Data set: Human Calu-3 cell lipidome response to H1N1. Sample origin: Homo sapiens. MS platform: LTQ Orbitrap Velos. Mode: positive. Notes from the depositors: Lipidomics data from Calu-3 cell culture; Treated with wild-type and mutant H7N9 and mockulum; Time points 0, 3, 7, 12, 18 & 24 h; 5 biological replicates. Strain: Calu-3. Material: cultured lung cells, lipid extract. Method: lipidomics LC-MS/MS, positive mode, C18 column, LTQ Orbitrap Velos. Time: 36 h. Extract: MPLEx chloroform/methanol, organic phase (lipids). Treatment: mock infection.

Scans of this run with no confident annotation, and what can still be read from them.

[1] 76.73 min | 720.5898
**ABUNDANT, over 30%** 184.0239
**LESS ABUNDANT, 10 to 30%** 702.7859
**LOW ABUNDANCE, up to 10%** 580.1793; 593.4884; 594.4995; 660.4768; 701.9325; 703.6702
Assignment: Best ion formula, uncertain: C40H83NO7P+. A better scan would help confirm this.

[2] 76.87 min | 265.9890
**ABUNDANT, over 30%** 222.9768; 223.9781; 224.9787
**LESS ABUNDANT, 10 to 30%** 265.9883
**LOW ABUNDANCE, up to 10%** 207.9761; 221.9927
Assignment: Likely inorganic or metal-containing ion.

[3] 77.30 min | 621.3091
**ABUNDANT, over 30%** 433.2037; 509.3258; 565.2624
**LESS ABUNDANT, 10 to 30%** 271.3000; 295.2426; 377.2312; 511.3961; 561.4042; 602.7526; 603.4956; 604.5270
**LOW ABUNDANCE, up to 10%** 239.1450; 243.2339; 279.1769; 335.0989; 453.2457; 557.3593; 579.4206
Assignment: The ion is C33H51O7P2+. A better scan would help confirm this.

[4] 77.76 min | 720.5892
**ABUNDANT, over 30%** 184.0292 [C8H9O3P+•]
**LESS ABUNDANT, 10 to 30%** 702.6626
**LOW ABUNDANCE, up to 10%** 579.8052; 580.5468; 593.4701; 594.4467; 660.3877; 676.2725; 691.3505; 697.8953; 703.6285; 711.1993
Assignment: Best ion formula, uncertain: C40H83NO7P+.

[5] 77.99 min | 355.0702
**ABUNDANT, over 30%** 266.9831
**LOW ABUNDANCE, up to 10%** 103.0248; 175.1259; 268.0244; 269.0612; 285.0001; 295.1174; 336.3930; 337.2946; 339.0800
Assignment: Likely siloxane background ion. A better scan would help confirm this.

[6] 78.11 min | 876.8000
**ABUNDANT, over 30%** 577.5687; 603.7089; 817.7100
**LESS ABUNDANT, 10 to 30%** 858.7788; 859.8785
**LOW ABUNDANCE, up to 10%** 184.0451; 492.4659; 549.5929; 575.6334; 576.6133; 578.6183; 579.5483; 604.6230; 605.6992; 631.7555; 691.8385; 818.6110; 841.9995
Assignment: The ion is C55H106NO6+. A better scan would help confirm this.

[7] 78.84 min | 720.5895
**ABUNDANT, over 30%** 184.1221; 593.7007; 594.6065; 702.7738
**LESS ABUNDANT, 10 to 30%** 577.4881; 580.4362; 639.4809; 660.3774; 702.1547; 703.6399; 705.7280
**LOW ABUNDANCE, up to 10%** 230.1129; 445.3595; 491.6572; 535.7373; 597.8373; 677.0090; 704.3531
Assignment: Best ion formula, uncertain: C40H83NO7P+. A better scan would help confirm this.

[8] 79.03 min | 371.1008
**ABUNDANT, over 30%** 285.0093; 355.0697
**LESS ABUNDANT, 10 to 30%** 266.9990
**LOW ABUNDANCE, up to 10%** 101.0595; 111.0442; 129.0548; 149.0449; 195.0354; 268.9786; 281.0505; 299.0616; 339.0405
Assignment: By mass alone: 129.0548 C6H9O3+, 111.0442 C6H7O2+.

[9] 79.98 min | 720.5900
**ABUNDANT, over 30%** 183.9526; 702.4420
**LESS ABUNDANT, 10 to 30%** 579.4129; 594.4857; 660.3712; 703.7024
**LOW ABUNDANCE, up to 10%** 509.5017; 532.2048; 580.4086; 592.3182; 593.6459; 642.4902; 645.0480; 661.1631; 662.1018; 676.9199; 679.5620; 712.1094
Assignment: Best ion formula, uncertain: C40H83NO7P+.

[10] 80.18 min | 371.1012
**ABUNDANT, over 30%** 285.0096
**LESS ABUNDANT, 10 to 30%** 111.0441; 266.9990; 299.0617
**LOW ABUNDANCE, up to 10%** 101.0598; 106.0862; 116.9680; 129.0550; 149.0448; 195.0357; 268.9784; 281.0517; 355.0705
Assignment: By mass alone: 129.0550 C6H9O3+, 111.0441 C6H7O2+, 101.0598 C5H9O2+.

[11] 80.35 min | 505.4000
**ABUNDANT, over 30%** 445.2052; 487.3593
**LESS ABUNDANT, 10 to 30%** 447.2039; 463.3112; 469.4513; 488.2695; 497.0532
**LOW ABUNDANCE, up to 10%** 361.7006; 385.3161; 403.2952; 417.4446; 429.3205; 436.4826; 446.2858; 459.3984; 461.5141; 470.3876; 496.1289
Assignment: Best ion formula, uncertain: C30H53N2O4+. A better scan would help confirm this. Some main peaks are unassigned, so the spectrum may be mixed.

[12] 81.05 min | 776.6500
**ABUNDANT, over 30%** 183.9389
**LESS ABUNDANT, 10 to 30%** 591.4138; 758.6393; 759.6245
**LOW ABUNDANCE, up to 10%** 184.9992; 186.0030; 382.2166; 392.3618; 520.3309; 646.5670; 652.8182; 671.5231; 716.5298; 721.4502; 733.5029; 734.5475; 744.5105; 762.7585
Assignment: Losses from the precursor: NH3 to 759.6245, H2O to 758.6393.

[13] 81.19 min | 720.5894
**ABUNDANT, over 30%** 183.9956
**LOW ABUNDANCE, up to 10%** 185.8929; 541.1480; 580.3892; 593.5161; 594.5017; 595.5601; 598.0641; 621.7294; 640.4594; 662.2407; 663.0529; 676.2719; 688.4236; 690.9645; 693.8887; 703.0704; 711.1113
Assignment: Best ion formula, uncertain: C40H83NO7P+.

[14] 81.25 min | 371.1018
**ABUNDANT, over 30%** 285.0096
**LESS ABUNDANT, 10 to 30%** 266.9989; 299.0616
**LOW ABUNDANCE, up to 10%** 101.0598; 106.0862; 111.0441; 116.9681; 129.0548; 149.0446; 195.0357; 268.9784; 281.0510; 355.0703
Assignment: By mass alone: 149.0446 C5H9O5+, 111.0441 C6H7O2+, 101.0598 C5H9O2+.

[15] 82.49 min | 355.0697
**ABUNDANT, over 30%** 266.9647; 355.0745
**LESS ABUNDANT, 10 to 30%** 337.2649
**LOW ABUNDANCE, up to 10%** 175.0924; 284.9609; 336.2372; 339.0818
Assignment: Likely siloxane background ion. A better scan would help confirm this.

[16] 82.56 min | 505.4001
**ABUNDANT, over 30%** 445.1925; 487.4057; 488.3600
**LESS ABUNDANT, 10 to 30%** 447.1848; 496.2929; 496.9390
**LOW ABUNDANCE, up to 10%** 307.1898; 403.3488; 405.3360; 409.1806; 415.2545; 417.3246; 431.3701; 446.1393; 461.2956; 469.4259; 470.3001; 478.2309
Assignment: Best ion formula, uncertain: C30H53N2O4+. A better scan would help confirm this.

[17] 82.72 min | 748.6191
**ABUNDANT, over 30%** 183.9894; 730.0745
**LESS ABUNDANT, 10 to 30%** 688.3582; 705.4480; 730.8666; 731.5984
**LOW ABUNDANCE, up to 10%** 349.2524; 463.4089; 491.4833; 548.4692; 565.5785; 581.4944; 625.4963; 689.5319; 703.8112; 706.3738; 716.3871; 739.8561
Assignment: Best ion formula, uncertain: C42H87NO7P+. A better scan would help confirm this.

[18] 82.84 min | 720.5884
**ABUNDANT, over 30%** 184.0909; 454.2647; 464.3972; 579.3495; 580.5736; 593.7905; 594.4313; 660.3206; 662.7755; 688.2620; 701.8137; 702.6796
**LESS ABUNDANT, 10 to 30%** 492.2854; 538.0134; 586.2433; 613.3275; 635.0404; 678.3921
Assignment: Best ion formula, uncertain: C40H83NO7P+. A better scan would help confirm this.

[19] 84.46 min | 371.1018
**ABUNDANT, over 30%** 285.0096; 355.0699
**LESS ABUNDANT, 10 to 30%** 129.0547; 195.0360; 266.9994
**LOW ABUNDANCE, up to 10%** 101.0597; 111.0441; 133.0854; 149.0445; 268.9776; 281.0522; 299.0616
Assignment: By mass alone: 129.0547 C6H9O3+, 111.0441 C6H7O2+.

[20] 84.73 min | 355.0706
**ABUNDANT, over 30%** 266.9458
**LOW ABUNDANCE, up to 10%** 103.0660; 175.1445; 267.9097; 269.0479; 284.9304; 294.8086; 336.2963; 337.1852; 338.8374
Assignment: Likely siloxane background ion. A better scan would help confirm this.

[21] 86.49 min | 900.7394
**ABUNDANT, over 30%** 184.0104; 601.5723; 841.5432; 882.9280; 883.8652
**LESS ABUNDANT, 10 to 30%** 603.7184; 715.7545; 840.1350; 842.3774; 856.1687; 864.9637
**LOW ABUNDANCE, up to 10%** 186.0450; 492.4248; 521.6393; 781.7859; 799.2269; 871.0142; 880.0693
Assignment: Best ion formula, uncertain: C52H103NO8P+. A better scan would help confirm this.

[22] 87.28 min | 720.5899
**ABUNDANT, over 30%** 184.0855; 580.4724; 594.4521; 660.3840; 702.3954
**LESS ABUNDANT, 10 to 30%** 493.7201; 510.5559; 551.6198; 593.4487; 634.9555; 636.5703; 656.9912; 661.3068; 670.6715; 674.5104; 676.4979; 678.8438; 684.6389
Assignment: Best ion formula, uncertain: C40H83NO7P+.

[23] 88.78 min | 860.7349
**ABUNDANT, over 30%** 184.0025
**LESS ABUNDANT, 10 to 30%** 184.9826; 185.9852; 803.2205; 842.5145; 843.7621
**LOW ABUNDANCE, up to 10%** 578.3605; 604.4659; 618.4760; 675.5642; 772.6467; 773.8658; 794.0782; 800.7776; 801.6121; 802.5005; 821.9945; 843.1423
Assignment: Best ion formula, uncertain: C53H98NO7+.

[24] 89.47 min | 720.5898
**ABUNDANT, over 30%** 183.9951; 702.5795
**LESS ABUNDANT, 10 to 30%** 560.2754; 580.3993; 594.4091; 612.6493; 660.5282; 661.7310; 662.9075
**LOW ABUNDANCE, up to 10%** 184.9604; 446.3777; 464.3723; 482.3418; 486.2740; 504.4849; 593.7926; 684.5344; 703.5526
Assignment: Best ion formula, uncertain: C40H83NO7P+.

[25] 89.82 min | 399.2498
**ABUNDANT, over 30%** 199.0728 [C6H16O5P+]; 299.1618 [C12H28O6P+]
**LESS ABUNDANT, 10 to 30%** 101.0963 [C6H13O+]; 111.0441 [C6H7O2+]; 129.0547 [C6H9O3+]; 143.0104 [C2H8O5P+]; 314.9012; 315.9021
**LOW ABUNDANCE, up to 10%** 98.9843 [H4O4P+]; 101.0600 [C5H9O2+]; 125.0000; 213.0536; 243.0988; 255.1960; 312.8855; 325.1641; 353.3196; 381.3139
Assignment: [M+H]+ of C18H39O7P; probably Tri(butoxyethyl)phosphate, CCCCOCCOP(=O)(OCCOCCCC)OCCOCCCC or a near isomer.
Possible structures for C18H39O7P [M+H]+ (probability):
0.44 Tri(butoxyethyl)phosphate, CCCCOCCOP(=O)(OCCOCCCC)OCCOCCCC
0.56 none of these
